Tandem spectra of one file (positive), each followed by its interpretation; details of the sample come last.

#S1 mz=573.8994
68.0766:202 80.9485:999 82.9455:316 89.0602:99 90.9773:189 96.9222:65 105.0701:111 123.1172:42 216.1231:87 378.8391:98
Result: Reads as inorganic or metal-containing ion. It comes off at 110 s.

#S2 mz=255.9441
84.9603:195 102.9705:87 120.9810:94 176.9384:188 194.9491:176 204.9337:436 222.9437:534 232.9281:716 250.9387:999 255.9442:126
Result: Reads as inorganic or metal-containing ion. It comes off at 131 s.

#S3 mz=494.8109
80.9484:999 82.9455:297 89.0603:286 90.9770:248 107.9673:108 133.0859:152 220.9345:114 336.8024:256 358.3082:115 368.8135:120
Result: Fragments with one fitting formula: 89.0603 C4H9O2+. Possible markers: 89.0603 (polyethylene glycol unit). It comes off at 110 s.

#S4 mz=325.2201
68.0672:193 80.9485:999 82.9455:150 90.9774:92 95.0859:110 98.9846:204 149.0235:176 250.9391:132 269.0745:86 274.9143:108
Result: Fragments with one fitting formula: 95.0859 C7H11+. It comes off at 133 s.

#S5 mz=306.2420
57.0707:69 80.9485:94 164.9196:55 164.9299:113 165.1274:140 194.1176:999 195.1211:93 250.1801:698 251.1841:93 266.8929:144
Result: Neutral losses: C4H8 to 250.1801. Ranked ion formulas (unconfirmed): C19H32NO2+, score 0.72. Assuming C19H32NO2+: assigned ions: 250.1801 C15H24NO2+, 194.1176 C11H16NO2+, 165.1274 C11H17O+, 57.0707 C4H9+. It comes off at 106 s.

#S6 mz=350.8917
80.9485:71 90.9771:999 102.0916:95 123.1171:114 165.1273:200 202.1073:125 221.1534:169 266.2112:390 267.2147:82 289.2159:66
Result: Fragments with one fitting formula: 102.0916 C5H12NO+. It comes off at 117 s.

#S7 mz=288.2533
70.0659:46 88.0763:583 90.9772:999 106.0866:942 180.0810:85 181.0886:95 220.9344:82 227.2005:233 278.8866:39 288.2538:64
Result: Lauryl diethanolamide, CCCCCCCCCCCC(=O)N(CCO)CCO or a close isomer (C16H33NO3, [M+H]+). Class: Fatty Acyls. It comes off at 123 s.
Ranked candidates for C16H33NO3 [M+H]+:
0.94 Lauryl diethanolamide, CCCCCCCCCCCC(=O)N(CCO)CCO
0.06 not listed
Peaks:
70.0659 C4H8N+
88.0763 C4H10NO+
106.0866 C4H12NO2+
227.2005 C14H27O2+ loss of C2H7NO
288.2538 C16H34NO3+ (precursor)

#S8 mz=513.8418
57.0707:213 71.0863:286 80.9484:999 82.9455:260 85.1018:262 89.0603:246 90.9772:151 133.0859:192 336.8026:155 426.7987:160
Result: Fragments with one fitting formula: 89.0603 C4H9O2+, 85.1018 C6H13+, 71.0863 C5H11+, 57.0707 C4H9+. Possible markers: 89.0603 (polyethylene glycol unit). It comes off at 109 s.

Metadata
Source: Mus musculus
MS platform: Q Exactive Plus
Sample: strain: Neuro-2a; material: cells; treatment: imidacloprid
Study: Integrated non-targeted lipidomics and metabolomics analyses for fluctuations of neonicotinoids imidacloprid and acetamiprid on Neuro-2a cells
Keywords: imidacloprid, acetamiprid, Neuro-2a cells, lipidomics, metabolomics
